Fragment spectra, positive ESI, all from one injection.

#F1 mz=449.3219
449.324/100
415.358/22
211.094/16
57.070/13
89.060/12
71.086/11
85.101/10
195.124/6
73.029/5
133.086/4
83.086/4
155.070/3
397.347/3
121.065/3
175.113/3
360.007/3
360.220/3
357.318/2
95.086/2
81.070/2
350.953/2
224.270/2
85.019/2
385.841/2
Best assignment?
Ion formula probably C25H46NaO5+. A better scan would help confirm this. (p = 0.62). RT 331 s.
Assigned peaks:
- 57.070 C4H9+
- 71.086 C5H11+
- 73.029 C3H5O2+
- 81.070 C6H9+
- 83.086 C6H11+
- 85.101 C6H13+
- 95.086 C7H11+
- 121.065 C8H9O+
- 155.070 C8H11O3+
- 195.124 C8H19O5+
- 211.094 C9H16NaO4+
- 357.318 C25H41O+
- 449.324 precursor

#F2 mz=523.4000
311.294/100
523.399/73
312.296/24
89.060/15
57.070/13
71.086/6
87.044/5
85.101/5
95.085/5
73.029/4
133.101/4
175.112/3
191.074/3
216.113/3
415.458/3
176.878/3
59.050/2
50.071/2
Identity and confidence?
Formula candidates: C31H55O6+ (72% of fragment height). If right, neutral C31H54O6, [M+H]+. If C31H55O6+: assigned ions: 311.294 C20H39O2+, 95.085 C7H11+, 87.044 C4H7O2+, 85.101 C6H13+, 73.029 C3H5O2+, 71.086 C5H11+, 57.070 C4H9+. RT 331 s.

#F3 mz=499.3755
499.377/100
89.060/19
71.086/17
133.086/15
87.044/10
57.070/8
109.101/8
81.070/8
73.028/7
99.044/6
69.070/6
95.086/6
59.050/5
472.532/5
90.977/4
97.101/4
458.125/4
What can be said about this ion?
Ion formula probably C30H52NaO4+. This ion alone may not settle the call. (p = 0.59). RT 331 s.
Assigned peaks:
- 57.070 C4H9+
- 59.050 C3H7O+
- 69.070 C5H9+
- 71.086 C5H11+
- 73.028 C3H5O2+
- 81.070 C6H9+
- 87.044 C4H7O2+
- 95.086 C7H11+
- 97.101 C7H13+
- 99.044 C5H7O2+
- 109.101 C8H13+
- 499.377 precursor

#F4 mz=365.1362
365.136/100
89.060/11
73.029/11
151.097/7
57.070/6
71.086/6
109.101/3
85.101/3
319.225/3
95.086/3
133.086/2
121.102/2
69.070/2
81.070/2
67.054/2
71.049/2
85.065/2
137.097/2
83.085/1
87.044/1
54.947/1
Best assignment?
[M+Na]+ of C20H22O5; best candidate, uncertain: Di(propylene glycol) dibenzoate, CC(COCC(C)OC(=O)c1ccccc1)OC(=O)c1ccccc1. Likely class: Benzene and substituted derivatives. This ion alone may not settle the call. (p = 0.55). RT 332 s.
Assigned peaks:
- 57.070 C4H9+
- 67.054 C5H7+
- 69.070 C5H9+
- 71.049 C4H7O+
- 71.086 C5H11+
- 73.029 C3H5O2+
- 81.070 C6H9+
- 83.085 C6H11+
- 85.065 C5H9O+
- 85.101 C6H13+
- 87.044 C4H7O2+
- 95.086 C7H11+
- 109.101 C8H13+
- 121.102 C9H13+
- 137.097 C9H13O+
- 151.097 C6H15O4+
- 365.136 precursor

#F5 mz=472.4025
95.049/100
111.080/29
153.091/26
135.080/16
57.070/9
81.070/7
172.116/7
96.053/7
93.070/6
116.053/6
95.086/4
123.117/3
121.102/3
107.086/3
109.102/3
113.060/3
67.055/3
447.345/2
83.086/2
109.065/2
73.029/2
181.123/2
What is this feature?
Small ions: 93.070 C7H9+, 81.070 C6H9+, 57.070 C4H9+. Formula candidates: C27H54NO5+ (84% of fragment height). RT 333 s.

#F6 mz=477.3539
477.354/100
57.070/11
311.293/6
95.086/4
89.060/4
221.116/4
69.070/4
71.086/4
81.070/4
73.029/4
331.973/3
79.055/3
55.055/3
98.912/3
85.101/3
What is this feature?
Ion formula probably C27H50NaO5+. A better scan would help confirm this. (p = 0.88). RT 334 s.
Assigned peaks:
- 55.055 C4H7+
- 57.070 C4H9+
- 69.070 C5H9+
- 71.086 C5H11+
- 73.029 C3H5O2+
- 79.055 C6H7+
- 81.070 C6H9+
- 85.101 C6H13+
- 95.086 C7H11+
- 311.293 C20H39O2+
- 477.354 precursor

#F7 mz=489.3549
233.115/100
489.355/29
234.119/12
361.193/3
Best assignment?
Likely formula C28H50O5 ([M+Na]+, ion C28H50NaO5+). (p = 0.89). RT 334 s.
Assigned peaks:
- 233.115 C12H18NaO3+
- 489.355 precursor

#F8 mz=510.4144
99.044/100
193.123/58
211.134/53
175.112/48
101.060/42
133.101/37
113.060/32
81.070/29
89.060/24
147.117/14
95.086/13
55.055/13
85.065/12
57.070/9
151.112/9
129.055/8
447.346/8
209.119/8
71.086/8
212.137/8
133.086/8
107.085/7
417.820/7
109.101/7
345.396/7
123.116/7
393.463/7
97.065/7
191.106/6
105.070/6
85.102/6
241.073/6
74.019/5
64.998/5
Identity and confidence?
Likely formula C30H52O5 ([M+NH4]+, ion C30H56NO5+). (p = 0.89). RT 337 s.
Assigned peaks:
- 55.055 C4H7+
- 57.070 C4H9+
- 71.086 C5H11+
- 81.070 C6H9+
- 85.065 C5H9O+
- 85.102 C6H13+
- 95.086 C7H11+
- 97.065 C6H9O+
- 99.044 C5H7O2+
- 101.060 C5H9O2+
- 105.070 C8H9+
- 107.085 C8H11+
- 109.101 C8H13+
- 113.060 C6H9O2+
- 123.116 C9H15+
- 129.055 C6H9O3+
- 133.101 C10H13+
- 147.117 C11H15+
- 151.112 C10H15O+
- 175.112 C12H15O+
- 191.106 C12H15O2+
- 193.123 C12H17O2+
- 209.119 C12H17O3+
- 211.134 C12H19O3+
- 447.346 C28H47O4+

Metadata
Organism: Homo sapiens
Mass spectrometer: Q Exactive
Material: arm skin swab
Extract: ethanol-water (9:1)
Method: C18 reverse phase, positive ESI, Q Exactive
Time: day 0
